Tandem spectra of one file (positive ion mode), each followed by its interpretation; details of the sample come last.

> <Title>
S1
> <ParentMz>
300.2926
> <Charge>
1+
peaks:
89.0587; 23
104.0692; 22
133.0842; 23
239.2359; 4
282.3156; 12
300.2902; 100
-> Composition C18H38NO2+; not identified further. Retention time: 778 s.

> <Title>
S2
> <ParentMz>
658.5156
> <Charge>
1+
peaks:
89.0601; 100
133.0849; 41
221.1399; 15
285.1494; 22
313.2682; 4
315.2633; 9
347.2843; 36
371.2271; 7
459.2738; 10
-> Likely formula C33H68O11 ([M+NH4]+, ion C33H72NO11+). Class: Organooxygen compounds. Retention time: 787 s.
Fragment ions: 89.0601: C4H9O2+ | 133.0849: C6H13O3+ | 221.1399: C13H19NO2+• | 285.1494: C18H21O3+ | 371.2271: C16H35O9+
Ranked candidates for C33H68O11 [M+NH4]+: C13-Alcohol-10-ethoxylate, CCCCCCCCCCCCCOCCOCCOCCOCCOCCOCCOCCOCCOCCOCCO, p=11% | CCCCCCCCCCCC(C)OCCOCCOCCOCCOCCOCCOCCOCCOCCOCCO, p=11% | CC(C)CCCCCCCCCCOCCOCCOCCOCCOCCOCCOCCOCCOCCOCCO, p=5% | none of these, p=73%

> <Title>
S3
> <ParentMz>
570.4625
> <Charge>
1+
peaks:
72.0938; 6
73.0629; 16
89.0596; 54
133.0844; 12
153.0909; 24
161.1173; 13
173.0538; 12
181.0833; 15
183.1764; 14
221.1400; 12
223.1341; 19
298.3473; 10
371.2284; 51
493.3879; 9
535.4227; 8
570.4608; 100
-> Composition C29H64NO9+; not identified further. Class: Organooxygen compounds. This scan alone may not settle the call. Retention time: 757 s.
Fragment ions: 89.0596: C4H9O2+ | 153.0909: C9H13O2+ | 161.1173: C8H17O3+ | 221.1400: C13H19NO2+• | 223.1341: C13H19O3+ | 298.3473: C20H44N+ | 371.2284: C16H35O9+ | 535.4227: C29H59O8+ (loss of H2O + NH3) | 570.4608: C29H64NO9+ precursor

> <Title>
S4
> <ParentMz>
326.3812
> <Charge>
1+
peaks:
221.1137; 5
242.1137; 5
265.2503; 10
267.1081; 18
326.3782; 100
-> Ion formula probably C22H48N+. Retention time: 751 s.

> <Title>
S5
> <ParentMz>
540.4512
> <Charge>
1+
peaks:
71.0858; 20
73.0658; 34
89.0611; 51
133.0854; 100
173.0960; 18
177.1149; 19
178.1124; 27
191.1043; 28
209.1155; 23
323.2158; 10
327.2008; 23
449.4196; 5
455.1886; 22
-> Composition C28H62NO8+; not identified further. This scan alone may not settle the call. Retention time: 744 s.

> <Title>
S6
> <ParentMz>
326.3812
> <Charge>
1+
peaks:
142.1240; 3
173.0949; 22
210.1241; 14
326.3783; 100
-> Ion formula probably C22H48N+. Retention time: 785 s.

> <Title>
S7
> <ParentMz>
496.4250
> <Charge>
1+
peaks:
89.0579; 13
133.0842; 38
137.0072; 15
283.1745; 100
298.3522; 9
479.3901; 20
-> Ion formula probably C26H58NO7+. This spectrum alone may not be enough to confirm it. Retention time: 778 s.
Fragment ions: 137.0072: C3H5O6+ | 283.1745: C12H27O7+
Ranked candidates for C26H54O7 [M+NH4]+: 3,6,9,12,15,18-Hexaoxadotriacontan-1-ol, CCCCCCCCCCCCCCOCCOCCOCCOCCOCCOCCO, p=24% | none of these, p=76%

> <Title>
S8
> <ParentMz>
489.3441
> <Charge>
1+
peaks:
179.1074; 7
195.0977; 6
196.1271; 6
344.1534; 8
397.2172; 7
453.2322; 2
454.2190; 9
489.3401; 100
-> Composition C24H50NaO8+; not identified further. This ion alone may not settle the call. Retention time: 739 s.

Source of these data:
Mass spectrometer: 6560 Q-TOF LC/MS
Study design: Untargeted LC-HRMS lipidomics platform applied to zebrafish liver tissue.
This injection: run type: pooled QC
Title: Lipidomics of zebrafish liver tissues
Repository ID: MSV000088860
